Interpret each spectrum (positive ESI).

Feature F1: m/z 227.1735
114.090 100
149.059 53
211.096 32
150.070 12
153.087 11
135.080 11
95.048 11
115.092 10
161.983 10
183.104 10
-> The ion at 114.090 would be the monomer if this is a proton-bound dimer. No formula scored well. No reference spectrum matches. It comes off at 1.5 min.

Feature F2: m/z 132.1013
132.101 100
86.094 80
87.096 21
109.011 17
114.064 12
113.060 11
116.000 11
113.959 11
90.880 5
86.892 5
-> Best ion formula, uncertain: C6H14NO2+. It comes off at 1.5 min.

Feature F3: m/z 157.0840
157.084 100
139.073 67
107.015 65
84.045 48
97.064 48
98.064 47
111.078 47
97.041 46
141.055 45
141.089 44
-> Best ion formula, uncertain: C6H14NaO3+. A better scan would help confirm this. It comes off at 1.5 min.

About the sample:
Species: Homo sapiens
MS platform: maXis
Preparation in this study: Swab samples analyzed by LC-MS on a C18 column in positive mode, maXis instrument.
Material: skin swab, eye
Method: C18 column, positive mode, maXis
Data set: Surferbiome London
Repository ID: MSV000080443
